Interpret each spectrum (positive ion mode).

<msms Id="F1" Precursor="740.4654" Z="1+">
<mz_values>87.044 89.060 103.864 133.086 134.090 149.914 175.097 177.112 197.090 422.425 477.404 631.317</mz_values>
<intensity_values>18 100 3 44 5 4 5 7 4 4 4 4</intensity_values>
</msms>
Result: [M+NH4]+ of C32H66O17, probably HO-PEG16-OH, OCCOCCOCCOCCOCCOCCOCCOCCOCCOCCOCCOCCOCCOCCOCCOCCO. Class: Organooxygen compounds. Observed at 2.3 min.
Possible structures for C32H66O17 [M+NH4]+ (probability): HO-PEG16-OH, OCCOCCOCCOCCOCCOCCOCCOCCOCCOCCOCCOCCOCCOCCOCCOCCO 0.82; none of these 0.18

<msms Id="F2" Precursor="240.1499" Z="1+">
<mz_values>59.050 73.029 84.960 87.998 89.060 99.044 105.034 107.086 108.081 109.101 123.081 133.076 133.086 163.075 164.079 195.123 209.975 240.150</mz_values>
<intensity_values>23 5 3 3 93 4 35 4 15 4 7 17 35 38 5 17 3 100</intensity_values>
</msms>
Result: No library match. No formula scored well. Small ions: 133.076 C8H9N2+, 108.081 C7H10N+. Observed at 2.3 min.

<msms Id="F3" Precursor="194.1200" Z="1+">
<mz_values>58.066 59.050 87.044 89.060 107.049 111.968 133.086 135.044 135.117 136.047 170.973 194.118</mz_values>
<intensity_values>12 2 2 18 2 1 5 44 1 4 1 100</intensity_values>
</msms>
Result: Likely formula C11H15NO2 ([M+H]+, ion C11H16NO2+). Observed at 2.3 min.
Possible structures for C11H15NO2 [M+H]+ (probability): Butyl 4-aminobenzoate, CCCCOC(=O)c1ccc(N)cc1 0.20; pentyl pyridine-4-carboxylate, CCCCCOC(=O)c1ccncc1 0.04; none of these 0.76

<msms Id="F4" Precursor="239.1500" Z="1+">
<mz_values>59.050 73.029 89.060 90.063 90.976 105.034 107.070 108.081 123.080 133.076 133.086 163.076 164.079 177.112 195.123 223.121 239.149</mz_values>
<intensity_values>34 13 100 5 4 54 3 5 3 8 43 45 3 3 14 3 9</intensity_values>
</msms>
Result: [M+H]+ of C10H22O6; probably pentaethylene glycol, OCCOCCOCCOCCOCCO or a near isomer. Observed at 2.3 min.
Possible structures for C10H22O6 [M+H]+ (probability): pentaethylene glycol, OCCOCCOCCOCCOCCO 0.45; none of these 0.55

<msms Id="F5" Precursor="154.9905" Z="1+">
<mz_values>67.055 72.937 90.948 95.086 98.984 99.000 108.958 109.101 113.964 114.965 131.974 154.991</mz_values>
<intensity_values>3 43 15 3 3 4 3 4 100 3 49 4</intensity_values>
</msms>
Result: Likely inorganic or metal-containing ion. Observed at 2.4 min.

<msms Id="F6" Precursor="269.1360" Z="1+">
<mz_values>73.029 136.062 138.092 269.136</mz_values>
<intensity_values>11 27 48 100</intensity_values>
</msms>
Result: Ion formula probably C10H17N6O3+. Observed at 2.4 min.

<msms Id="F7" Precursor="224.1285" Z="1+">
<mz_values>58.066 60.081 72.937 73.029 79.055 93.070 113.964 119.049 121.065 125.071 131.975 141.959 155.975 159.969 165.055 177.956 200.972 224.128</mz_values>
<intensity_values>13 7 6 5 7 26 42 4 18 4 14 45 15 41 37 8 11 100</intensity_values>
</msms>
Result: Ion formula probably C12H18NO3+. Observed at 2.4 min.

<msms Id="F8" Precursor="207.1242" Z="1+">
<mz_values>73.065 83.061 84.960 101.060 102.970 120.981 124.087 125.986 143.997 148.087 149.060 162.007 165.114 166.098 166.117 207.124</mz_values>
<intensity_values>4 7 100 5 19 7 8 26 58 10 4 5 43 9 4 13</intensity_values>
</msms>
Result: Ion formula probably C10H15N4O+. This spectrum alone may not be enough to confirm it. Much of the strong signal is not assigned to this ion. Observed at 2.4 min.

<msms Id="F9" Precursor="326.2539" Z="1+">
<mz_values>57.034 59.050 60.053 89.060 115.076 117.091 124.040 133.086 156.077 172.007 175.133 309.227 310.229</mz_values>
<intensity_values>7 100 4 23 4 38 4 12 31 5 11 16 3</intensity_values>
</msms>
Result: Tentatively PPG (5), CC(O)COC(C)COC(C)COC(C)COC(C)CO (C15H32O6, [M+NH4]+). Observed at 2.4 min.
Possible structures for C15H32O6 [M+NH4]+ (probability): PPG (5), CC(O)COC(C)COC(C)COC(C)COC(C)CO 0.67; OCCCOCCCOCCCOCCCOCCCO 0.09; CC(O)COCC(C)OC(C)COCC(C)OC(C)CO 0.03; none of these 0.21

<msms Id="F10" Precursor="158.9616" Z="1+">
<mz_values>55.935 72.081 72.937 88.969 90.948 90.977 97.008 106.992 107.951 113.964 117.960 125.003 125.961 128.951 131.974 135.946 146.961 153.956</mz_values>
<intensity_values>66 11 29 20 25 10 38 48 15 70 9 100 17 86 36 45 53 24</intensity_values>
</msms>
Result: Likely inorganic or metal-containing ion. Observed at 2.4 min.

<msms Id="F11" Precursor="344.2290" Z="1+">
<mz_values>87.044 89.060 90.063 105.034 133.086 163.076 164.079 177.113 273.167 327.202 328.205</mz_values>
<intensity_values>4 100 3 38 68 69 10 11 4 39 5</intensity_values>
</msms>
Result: [M+NH4]+ of C14H30O8, probably heptaethylene glycol, OCCOCCOCCOCCOCCOCCOCCO. Observed at 2.5 min.
Possible structures for C14H30O8 [M+NH4]+ (probability): heptaethylene glycol, OCCOCCOCCOCCOCCOCCOCCO 0.89; none of these 0.11

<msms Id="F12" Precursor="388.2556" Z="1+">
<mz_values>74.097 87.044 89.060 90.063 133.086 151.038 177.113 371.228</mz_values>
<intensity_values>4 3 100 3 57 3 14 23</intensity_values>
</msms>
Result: [M+NH4]+ of C16H34O9, probably Octaethylene glycol, OCCOCCOCCOCCOCCOCCOCCOCCO. Observed at 2.5 min.
Possible structures for C16H34O9 [M+NH4]+ (probability): Octaethylene glycol, OCCOCCOCCOCCOCCOCCOCCOCCO 0.89; none of these 0.11

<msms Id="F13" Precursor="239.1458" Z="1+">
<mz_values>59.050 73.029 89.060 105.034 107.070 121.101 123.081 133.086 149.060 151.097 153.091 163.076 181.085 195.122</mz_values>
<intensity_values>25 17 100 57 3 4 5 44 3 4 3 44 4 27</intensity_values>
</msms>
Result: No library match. No formula scored well. Small ions: 59.050 C3H7O+. Observed at 2.5 min.

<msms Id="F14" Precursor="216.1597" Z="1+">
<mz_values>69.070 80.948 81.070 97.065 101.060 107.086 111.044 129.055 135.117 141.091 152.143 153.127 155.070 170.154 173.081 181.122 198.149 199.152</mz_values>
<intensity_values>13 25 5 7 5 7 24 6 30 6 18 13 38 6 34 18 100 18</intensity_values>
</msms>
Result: Likely formula C11H21NO3 ([M+H]+, ion C11H22NO3+). Observed at 2.5 min.

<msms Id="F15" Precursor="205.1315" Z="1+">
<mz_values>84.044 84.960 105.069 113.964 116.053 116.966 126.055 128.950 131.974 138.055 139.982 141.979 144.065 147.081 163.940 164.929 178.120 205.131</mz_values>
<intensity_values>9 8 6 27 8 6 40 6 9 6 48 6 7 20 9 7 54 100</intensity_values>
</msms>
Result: Ion formula probably C10H18N2NaO+. Observed at 2.5 min.

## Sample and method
Instrument: Q Exactive
Method: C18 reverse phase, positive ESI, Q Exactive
Run type: blank
Accession: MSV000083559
